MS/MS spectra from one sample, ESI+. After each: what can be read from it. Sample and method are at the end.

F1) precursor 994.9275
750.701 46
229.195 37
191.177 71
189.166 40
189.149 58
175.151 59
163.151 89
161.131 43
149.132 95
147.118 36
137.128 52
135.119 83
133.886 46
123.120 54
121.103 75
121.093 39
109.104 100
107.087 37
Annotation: Best ion formula, uncertain: C69H120NO2+. This scan alone may not settle the call. Much of the strong signal is not assigned to this ion. Observed at 666 s. CE 20.

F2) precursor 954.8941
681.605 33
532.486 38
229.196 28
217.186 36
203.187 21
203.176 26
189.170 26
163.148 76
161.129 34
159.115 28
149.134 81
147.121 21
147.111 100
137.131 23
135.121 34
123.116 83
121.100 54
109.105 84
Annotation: Low-mass fragments fit 149.134 C11H17+. Formula: undetermined. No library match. Observed at 654 s. CE 20.

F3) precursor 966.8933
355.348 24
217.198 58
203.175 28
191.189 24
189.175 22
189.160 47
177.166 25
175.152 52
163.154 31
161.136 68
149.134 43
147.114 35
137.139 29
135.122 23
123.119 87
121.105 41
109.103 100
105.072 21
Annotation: Low-mass fragments fit 163.154 C6H19N4O+, 149.134 C11H17+, 123.119 C9H15+. Formula: undetermined. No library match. Observed at 637 s. CE 20.

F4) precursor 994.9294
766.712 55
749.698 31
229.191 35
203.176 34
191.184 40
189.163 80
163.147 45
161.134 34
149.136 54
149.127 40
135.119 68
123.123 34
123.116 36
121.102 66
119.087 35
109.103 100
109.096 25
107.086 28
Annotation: Best ion formula, uncertain: C69H120NO2+. This scan alone may not settle the call. Much of the strong signal is not assigned to this ion. Observed at 665 s. CE 20.

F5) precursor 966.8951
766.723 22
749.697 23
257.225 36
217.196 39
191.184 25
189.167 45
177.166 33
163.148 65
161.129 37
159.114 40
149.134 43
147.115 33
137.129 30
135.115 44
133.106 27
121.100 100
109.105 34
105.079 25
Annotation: Best ion formula, uncertain: C67H116NO2+. Observed at 638 s. CE 20.
Peak assignments: 766.723 C55H92N+; 749.697 C55H89+; 257.225 C19H29+; 217.196 C16H25+; 163.148 C12H19+; 149.134 C11H17+; 147.115 C11H15+; 135.115 C10H15+

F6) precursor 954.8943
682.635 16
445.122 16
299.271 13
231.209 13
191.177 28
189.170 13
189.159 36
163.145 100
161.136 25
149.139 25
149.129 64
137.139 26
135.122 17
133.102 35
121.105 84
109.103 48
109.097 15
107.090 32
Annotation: Low-mass fragments fit 149.139 C5H17N4O+. Formula: undetermined. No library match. Observed at 655 s. CE 20.

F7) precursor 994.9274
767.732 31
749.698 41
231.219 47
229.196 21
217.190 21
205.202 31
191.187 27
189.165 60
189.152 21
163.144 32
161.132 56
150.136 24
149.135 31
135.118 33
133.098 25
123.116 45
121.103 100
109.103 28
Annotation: Best ion formula, uncertain: C69H120NO2+. This scan alone may not settle the call. Observed at 664 s. CE 20.
Peak assignments: 749.698 C55H89+; 229.196 C17H25+; 189.165 C14H21+; 161.132 C12H17+; 135.118 C10H15+; 123.116 C9H15+; 109.103 C8H13+

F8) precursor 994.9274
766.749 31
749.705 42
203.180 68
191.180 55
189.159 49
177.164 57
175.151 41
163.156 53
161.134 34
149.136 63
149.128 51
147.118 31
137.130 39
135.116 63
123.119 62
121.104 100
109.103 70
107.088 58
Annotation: Best ion formula, uncertain: C69H120NO2+. This scan alone may not settle the call. Much of the strong signal is not assigned to this ion. Observed at 664 s. CE 20.

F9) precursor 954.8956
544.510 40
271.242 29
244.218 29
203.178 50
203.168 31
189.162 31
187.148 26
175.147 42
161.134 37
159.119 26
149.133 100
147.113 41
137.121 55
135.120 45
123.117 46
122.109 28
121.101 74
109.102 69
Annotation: Low-mass fragments fit 149.133 C11H17+, 109.102 C8H13+. Formula: undetermined. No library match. Observed at 655 s. CE 20.

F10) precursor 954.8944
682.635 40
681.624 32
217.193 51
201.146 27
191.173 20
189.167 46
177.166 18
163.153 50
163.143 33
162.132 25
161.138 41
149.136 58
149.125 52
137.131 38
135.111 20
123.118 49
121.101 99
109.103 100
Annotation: Low-mass fragments fit 163.153 C6H19N4O+, 163.143 C7H19N2O2+, 123.118 C9H15+, 109.103 C8H13+. Formula: undetermined. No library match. Observed at 654 s. CE 20.

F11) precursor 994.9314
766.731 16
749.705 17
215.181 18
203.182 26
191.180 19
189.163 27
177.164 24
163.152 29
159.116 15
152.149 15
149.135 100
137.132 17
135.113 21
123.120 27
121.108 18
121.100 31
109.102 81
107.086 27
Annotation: Best ion formula, uncertain: C69H120NO2+. Observed at 665 s. CE 20.
Peak assignments: 766.731 C55H92N+; 215.181 C16H23+; 191.180 C14H23+; 189.163 C14H21+; 177.164 C13H21+; 159.116 C12H15+; 137.132 C10H17+; 109.102 C8H13+; 107.086 C8H11+
Candidates for C69H116O2 [M+NH4]+, with the chance of each: CCCCCCCCCCCCCC(=O)OCC=C(C)CCC=C(C)CCC=C(C)CCC=C(C)CCC=C(C)CCC=C(C)CCC=C(C)CCC=C(C)CCC=C(C)CCC=C(C)CCC=C(C)C (in silico): 0.13; something else: 0.87

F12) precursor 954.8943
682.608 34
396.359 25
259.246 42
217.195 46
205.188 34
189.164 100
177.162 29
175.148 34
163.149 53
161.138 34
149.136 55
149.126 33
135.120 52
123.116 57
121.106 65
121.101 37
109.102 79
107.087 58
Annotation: Low-mass fragments fit 163.149 C12H19+, 109.102 C8H13+, 107.087 C8H11+. Formula: undetermined. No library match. Observed at 653 s. CE 20.

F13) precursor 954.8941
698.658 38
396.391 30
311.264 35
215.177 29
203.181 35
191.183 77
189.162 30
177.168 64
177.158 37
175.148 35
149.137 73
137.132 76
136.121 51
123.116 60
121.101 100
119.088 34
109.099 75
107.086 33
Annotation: Low-mass fragments fit 107.086 C8H11+. Formula: undetermined. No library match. Observed at 654 s. CE 20.

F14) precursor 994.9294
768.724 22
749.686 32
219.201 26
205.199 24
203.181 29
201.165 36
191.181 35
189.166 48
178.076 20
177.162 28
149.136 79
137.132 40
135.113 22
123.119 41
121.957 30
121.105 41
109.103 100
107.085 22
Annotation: Best ion formula, uncertain: C69H120NO2+. Much of the strong signal is not assigned to this ion. Observed at 665 s. CE 20.

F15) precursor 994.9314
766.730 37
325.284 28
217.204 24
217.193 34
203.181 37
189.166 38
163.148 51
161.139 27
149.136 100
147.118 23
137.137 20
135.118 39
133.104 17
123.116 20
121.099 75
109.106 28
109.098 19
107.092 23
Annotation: Best ion formula, uncertain: C69H120NO2+. This scan alone may not settle the call. Observed at 665 s. CE 20.
Peak assignments: 766.730 C55H92N+; 217.193 C16H25+; 203.181 C15H23+; 189.166 C14H21+; 163.148 C12H19+; 147.118 C11H15+; 135.118 C10H15+; 123.116 C9H15+

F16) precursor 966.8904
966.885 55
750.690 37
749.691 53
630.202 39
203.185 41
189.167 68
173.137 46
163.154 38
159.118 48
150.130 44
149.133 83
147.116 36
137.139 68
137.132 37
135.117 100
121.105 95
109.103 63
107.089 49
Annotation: Low-mass fragments fit 163.154 C6H19N4O+, 149.133 C11H17+, 135.117 C10H15+. Formula: undetermined. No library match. Observed at 637 s. CE 20.

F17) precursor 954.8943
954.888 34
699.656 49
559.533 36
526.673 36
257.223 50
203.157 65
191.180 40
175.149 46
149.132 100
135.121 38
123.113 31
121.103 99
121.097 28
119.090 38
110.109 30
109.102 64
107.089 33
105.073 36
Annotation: Low-mass fragments fit 109.102 C8H13+. Formula: undetermined. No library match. Observed at 655 s. CE 20.

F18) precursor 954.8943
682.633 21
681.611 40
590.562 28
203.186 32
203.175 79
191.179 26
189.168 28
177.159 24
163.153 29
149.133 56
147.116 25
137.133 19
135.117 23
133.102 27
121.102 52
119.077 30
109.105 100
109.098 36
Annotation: Low-mass fragments fit 149.133 C11H17+, 137.133 C10H17+, 135.117 C10H15+. Formula: undetermined. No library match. Observed at 653 s. CE 20.

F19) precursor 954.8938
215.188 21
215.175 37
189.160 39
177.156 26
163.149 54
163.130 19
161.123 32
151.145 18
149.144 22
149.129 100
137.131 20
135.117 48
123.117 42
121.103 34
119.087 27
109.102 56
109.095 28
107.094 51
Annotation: Low-mass fragments fit 163.149 C12H19+, 109.102 C8H13+. Formula: undetermined. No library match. Observed at 656 s. CE 20.

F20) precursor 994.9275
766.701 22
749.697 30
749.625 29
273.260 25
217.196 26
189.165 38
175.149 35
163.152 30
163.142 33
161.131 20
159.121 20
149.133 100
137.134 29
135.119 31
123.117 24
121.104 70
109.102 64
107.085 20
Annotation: Best ion formula, uncertain: C69H120NO2+. Observed at 666 s. CE 20.
Peak assignments: 749.697 C55H89+; 273.260 C20H33+; 217.196 C16H25+; 189.165 C14H21+; 175.149 C13H19+; 161.131 C12H17+; 149.133 C11H17+; 137.134 C10H17+; 123.117 C9H15+; 109.102 C8H13+; 107.085 C8H11+
Candidates for C69H116O2 [M+NH4]+, with the chance of each: CCCCCCCCCCCCCC(=O)OCC=C(C)CCC=C(C)CCC=C(C)CCC=C(C)CCC=C(C)CCC=C(C)CCC=C(C)CCC=C(C)CCC=C(C)CCC=C(C)CCC=C(C)C (in silico): 0.13; something else: 0.87

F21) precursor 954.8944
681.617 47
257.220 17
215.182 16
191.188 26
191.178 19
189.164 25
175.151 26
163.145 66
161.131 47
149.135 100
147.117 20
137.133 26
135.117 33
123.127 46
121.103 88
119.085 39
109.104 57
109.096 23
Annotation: Low-mass fragments fit 137.133 C10H17+. Formula: undetermined. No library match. Observed at 654 s. CE 20.

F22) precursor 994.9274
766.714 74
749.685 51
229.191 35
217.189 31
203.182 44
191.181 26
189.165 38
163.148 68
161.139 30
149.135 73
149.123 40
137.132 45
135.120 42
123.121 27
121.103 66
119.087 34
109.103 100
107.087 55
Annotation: Best ion formula, uncertain: C69H120NO2+. This scan alone may not settle the call. Much of the strong signal is not assigned to this ion. Observed at 666 s. CE 20.

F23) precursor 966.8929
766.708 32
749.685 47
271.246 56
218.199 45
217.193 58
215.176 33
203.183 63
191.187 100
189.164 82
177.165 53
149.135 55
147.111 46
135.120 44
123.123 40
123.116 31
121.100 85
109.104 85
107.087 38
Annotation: Low-mass fragments fit 147.111 C6H15N2O2+, 107.087 C8H11+. Formula: undetermined. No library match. Observed at 639 s. CE 20.

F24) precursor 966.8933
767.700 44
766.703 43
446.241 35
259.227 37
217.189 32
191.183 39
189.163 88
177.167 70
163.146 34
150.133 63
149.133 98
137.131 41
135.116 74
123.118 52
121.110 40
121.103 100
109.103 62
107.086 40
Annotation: Low-mass fragments fit 123.118 C9H15+, 109.103 C8H13+, 107.086 C8H11+. Formula: undetermined. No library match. Observed at 637 s. CE 20.

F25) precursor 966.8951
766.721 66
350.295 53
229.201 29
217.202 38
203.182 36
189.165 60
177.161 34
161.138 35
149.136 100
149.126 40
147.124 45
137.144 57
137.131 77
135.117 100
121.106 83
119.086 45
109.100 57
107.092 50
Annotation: Low-mass fragments fit 147.124 C5H15N4O+. Formula: undetermined. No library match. Observed at 638 s. CE 20.

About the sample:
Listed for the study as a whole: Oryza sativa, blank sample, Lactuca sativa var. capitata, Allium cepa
Acquired on: Waters Xevo G2 Q-Tof
Sample metadata: tissue: leaf, stem; growth med: soil (promix and vermiculite); organism: Allium tuberosum
Data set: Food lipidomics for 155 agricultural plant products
